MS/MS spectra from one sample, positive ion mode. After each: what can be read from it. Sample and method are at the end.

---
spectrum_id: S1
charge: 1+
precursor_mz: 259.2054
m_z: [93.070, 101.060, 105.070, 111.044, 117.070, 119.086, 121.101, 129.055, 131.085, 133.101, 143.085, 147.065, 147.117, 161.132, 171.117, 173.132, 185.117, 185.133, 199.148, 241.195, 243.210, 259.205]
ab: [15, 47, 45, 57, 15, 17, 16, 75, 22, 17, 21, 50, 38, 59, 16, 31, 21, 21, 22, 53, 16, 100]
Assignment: Composition C18H27O+; not identified further. RT 5.3 min.
Annotated peaks: 259.205 = C18H27O+ precursor | 241.195 = C18H25+ | 199.148 = C15H19+ | 185.133 = C14H17+ | 173.132 = C13H17+ | 171.117 = C13H15+ | 161.132 = C12H17+ | 147.117 = C11H15+ | 143.085 = C11H11+ | 131.085 = C10H11+ | 121.101 = C9H13+ | 119.086 = C9H11+ | 117.070 = C9H9+ | 105.070 = C8H9+ | 93.070 = C7H9+

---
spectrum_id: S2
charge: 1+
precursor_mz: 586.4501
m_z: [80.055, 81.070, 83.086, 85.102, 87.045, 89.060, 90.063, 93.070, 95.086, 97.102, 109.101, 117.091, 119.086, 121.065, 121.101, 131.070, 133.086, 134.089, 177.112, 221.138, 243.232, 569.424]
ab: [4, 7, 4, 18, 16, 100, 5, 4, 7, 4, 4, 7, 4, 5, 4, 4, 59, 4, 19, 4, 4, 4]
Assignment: Tentatively CCCCCCCCCCCOCCOCCOCCOCCOCCOCCOCCOCCOCCO or a related isomer (C29H60O10, [M+NH4]+). Class: Organooxygen compounds. RT 5.3 min.
Ranked candidates for C29H60O10 [M+NH4]+: 0.68 CCCCCCCCCCCOCCOCCOCCOCCOCCOCCOCCOCCOCCO | 0.32 none of these
Annotated peaks: 569.424 = C29H61O10+ | 221.138 = C10H21O5+ | 177.112 = C8H17O4+ | 131.070 = C6H11O3+ | 121.065 = C8H9O+ | 117.091 = C6H13O2+ | 97.102 = C7H13+ | 95.086 = C7H11+ | 93.070 = C7H9+ | 89.060 = C4H9O2+ | 87.045 = C4H7O2+ | 85.102 = C6H13+ | 81.070 = C6H9+

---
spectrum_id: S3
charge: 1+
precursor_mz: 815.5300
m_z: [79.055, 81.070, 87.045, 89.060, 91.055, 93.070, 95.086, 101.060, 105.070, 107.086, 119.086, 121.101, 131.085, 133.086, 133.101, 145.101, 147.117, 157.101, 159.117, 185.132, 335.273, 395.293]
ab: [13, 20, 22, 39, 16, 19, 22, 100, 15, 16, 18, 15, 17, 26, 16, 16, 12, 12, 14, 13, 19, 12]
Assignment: Fragments with one fitting formula: 159.117 C12H15+, 157.101 C12H13+, 147.117 C11H15+, 145.101 C11H13+, 131.085 C10H11+, 121.101 C9H13+, 119.086 C9H11+, 107.086 C8H11+, 105.070 C8H9+, 95.086 C7H11+, 93.070 C7H9+, 91.055 C7H7+, 89.060 C4H9O2+, 87.045 C4H7O2+, 81.070 C6H9+, 79.055 C6H7+. Commonly read as 91.055 (benzyl or tropylium), 89.060 (polyethylene glycol unit), though other structures fit. Formula: undetermined. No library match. RT 5.4 min.

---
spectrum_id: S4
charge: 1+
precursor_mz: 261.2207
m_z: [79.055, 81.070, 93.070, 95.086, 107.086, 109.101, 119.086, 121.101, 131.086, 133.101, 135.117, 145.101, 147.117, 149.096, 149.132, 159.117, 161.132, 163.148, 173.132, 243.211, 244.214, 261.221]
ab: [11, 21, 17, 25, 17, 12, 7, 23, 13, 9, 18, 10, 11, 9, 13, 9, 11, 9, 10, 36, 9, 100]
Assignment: A weak lead: FA 18:3, C18H30O2, [M+H-H2O]+. RT 5.4 min.
Annotated peaks: 261.221 = C18H29O+ precursor | 243.211 = C18H27+ | 173.132 = C13H17+ | 163.148 = C12H19+ | 161.132 = C12H17+ | 159.117 = C12H15+ | 149.132 = C11H17+ | 149.096 = C10H13O+ | 147.117 = C11H15+ | 145.101 = C11H13+ | 135.117 = C10H15+ | 131.086 = C10H11+ | 121.101 = C9H13+ | 119.086 = C9H11+ | 109.101 = C8H13+ | 107.086 = C8H11+ | 95.086 = C7H11+ | 93.070 = C7H9+ | 81.070 = C6H9+ | 79.055 = C6H7+

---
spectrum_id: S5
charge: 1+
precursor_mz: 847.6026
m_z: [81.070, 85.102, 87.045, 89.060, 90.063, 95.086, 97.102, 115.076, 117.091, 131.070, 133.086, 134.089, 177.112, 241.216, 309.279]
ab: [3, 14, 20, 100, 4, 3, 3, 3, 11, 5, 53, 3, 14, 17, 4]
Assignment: Ion formula probably C42H87O16+. Class: Organooxygen compounds. RT 5.4 min.
Annotated peaks: 241.216 = C15H29O2+ | 177.112 = C8H17O4+ | 131.070 = C6H11O3+ | 117.091 = C6H13O2+ | 89.060 = C4H9O2+ | 87.045 = C4H7O2+ | 85.102 = C6H13+

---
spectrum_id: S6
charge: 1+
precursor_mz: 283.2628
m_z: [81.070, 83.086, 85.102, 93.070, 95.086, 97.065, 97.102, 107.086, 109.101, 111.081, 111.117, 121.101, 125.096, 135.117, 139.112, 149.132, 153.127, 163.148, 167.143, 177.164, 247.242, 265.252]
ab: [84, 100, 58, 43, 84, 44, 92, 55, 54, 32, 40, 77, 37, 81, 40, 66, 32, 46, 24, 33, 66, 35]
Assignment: C18H35O2+; most likely C18H34O2 as [M+H]+. No structure assigned. Class: Fatty Acyls. RT 5.4 min.
Annotated peaks: 265.252 = C18H33O+ | 247.242 = C18H31+ | 167.143 = C11H19O+ | 153.127 = C10H17O+ | 149.132 = C11H17+ | 139.112 = C9H15O+ | 135.117 = C10H15+ | 125.096 = C8H13O+ | 121.101 = C9H13+ | 111.117 = C8H15+ | 111.081 = C7H11O+ | 109.101 = C8H13+ | 107.086 = C8H11+ | 97.102 = C7H13+ | 97.065 = C6H9O+ | 95.086 = C7H11+ | 93.070 = C7H9+ | 85.102 = C6H13+ | 83.086 = C6H11+ | 81.070 = C6H9+

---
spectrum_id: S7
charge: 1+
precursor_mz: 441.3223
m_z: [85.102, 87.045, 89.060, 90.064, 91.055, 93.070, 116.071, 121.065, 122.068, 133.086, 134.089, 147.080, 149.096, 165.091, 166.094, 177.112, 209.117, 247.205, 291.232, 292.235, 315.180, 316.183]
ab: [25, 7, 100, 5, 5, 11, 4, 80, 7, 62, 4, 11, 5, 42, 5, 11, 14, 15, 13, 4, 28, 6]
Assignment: Tentatively CCCCCCCCCc1ccc(OCCOCCOCCOCCOCCO)cc1 or a related isomer (C25H44O6, [M+H]+). Class: Benzene and substituted derivatives. RT 5.4 min.
Ranked candidates for C25H44O6 [M+H]+: 0.23 CCCCCCC(C)(C)c1ccc(OCCOCCOCCOCCOCCO)cc1 | 0.22 CCCCCCCCCc1ccc(OCCOCCOCCOCCOCCO)cc1 | 0.55 none of these
Annotated peaks: 315.180 = C16H27O6+ | 291.232 = C19H31O2+ | 247.205 = C17H27O+ | 209.117 = C12H17O3+ | 165.091 = C10H13O2+ | 149.096 = C10H13O+ | 147.080 = C10H11O+ | 121.065 = C8H9O+ | 93.070 = C7H9+ | 91.055 = C7H7+ | 87.045 = C4H7O2+ | 85.102 = C6H13+

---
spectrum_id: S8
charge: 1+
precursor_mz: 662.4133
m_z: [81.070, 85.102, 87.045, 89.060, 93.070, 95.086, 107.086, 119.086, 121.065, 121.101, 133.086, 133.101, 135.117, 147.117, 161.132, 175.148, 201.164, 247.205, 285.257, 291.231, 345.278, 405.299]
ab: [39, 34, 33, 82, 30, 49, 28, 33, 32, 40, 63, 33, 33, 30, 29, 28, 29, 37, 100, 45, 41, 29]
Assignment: Fragments with one fitting formula: 161.132 C12H17+, 147.117 C11H15+, 135.117 C10H15+, 121.101 C9H13+, 119.086 C9H11+, 107.086 C8H11+, 95.086 C7H11+, 93.070 C7H9+, 89.060 C4H9O2+, 87.045 C4H7O2+, 85.102 C6H13+, 81.070 C6H9+. Commonly read as 89.060 (polyethylene glycol unit), though other structures fit. Tentative formulas, best first: C33H60NO12+ 0.10. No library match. RT 5.5 min.

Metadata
Species: Homo sapiens
Mass spectrometer: Q Exactive
Preparation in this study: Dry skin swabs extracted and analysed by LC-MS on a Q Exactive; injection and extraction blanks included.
Material: skin swab, left hip (dry swab)
Time: 12 days since placement
Clinical group: post rupture
Data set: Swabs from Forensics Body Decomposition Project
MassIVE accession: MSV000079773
